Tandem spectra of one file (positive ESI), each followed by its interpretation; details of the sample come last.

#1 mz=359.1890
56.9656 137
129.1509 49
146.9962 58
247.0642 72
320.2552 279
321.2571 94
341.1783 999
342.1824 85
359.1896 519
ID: Neutral losses: H2O to 341.1783. Tentative formulas, best first: C21H28ClN2O+ (score 0.36, explains 46%). Observed at 393 s.

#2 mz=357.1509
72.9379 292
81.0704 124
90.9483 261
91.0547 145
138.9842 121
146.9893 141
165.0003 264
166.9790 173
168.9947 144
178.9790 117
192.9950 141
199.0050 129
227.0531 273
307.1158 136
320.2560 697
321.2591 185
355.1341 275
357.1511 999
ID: Reads as iron adduct ion (FeC12H33N2O4S+). Observed at 394 s.

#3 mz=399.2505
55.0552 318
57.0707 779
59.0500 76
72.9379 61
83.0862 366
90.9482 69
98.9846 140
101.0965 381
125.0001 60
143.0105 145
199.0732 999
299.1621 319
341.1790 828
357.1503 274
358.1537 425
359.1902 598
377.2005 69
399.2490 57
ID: [M+H]+ of C18H39O7P; best candidate, uncertain: Tri(butoxyethyl)phosphate, CCCCOCCOP(=O)(OCCOCCCC)OCCOCCCC. Observed at 395 s.
Peak assignments: 55.0552: C4H7+ | 57.0707: C4H9+ | 59.0500: C3H7O+ | 83.0862: C6H11+ | 98.9846: H4O4P+ | 101.0965: C6H13O+ | 125.0001: C2H6O4P+ | 143.0105: C2H8O5P+ | 199.0732: C6H16O5P+ | 299.1621: C12H28O6P+ (loss of C6H12O) | 399.2490: C18H40O7P+ (precursor)
Chance of each structure for C18H39O7P [M+H]+: 0.65 Tri(butoxyethyl)phosphate, CCCCOCCOP(=O)(OCCOCCCC)OCCOCCCC | 0.05 tris(2-butan-2-yloxyethyl) phosphate, CCC(C)OCCOP(=O)(OCCOC(C)CC)OCCOC(C)CC | 0.05 tris[2-(2-methylpropoxy)ethyl] phosphate, CC(C)COCCOP(=O)(OCCOCC(C)C)OCCOCC(C)C | 0.25 other

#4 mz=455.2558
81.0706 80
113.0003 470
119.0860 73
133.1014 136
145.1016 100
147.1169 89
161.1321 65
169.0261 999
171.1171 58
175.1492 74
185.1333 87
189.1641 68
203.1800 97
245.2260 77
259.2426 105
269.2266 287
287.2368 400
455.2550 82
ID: Tentative formulas, best first: C24H40O6P+ (score 0.58, explains 90%). Top candidate: [M+H]+ of C24H39O6P. If C24H40O6P+: main product ions: 287.2368 C20H31O+, 269.2266 C20H29+, 259.2426 C19H31+, 245.2260 C18H29+, 203.1800 C15H23+, 189.1641 C14H21+, 185.1333 C14H17+, 175.1492 C13H19+, 171.1171 C13H15+, 169.0261 C4H10O5P+, 161.1321 C12H17+, 147.1169 C11H15+, 145.1016 C11H13+, 133.1014 C10H13+, 119.0860 C9H11+, 113.0003 CH6O4P+, 81.0706 C6H9+. Observed at 399 s.

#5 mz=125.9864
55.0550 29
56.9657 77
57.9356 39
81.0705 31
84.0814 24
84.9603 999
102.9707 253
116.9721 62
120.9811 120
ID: Reads as calcium adduct ion (CaC3H4NO2+). Observed at 400 s.

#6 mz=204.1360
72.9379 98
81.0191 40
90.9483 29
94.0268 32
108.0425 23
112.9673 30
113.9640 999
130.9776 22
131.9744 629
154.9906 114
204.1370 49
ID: Ion formula C11H19NNaO+; adduct and structure open. This ion alone may not settle the call. Much of the strong signal is not assigned to this ion. Observed at 400 s.

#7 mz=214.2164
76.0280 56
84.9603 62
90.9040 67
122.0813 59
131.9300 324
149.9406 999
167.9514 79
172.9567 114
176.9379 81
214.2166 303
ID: Likely inorganic or metal-containing ion. Observed at 403 s.

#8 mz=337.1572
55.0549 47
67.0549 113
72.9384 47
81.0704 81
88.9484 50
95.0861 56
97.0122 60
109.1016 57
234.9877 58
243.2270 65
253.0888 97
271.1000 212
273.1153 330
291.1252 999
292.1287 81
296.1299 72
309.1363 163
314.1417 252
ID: Low-mass fragments fit 109.1016 C8H13+, 95.0861 C7H11+, 81.0704 C6H9+, 67.0549 C5H7+. Observed at 404 s.

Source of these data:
Organism or sample type: Rattus norvegicus
Acquired on: Q Exactive
Sleep: sleep deprivation
Latitude and longitude as deposited: 42.06 N, 87.67 W
Material: blood plasma
Treatment: control diet
Strain: Sprague Dawley
Method: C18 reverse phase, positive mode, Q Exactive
Extract: methanol-water methanol-water (4:1)
Time: time point 4
Project: ONR Primary - Stool and Plasma
Keywords: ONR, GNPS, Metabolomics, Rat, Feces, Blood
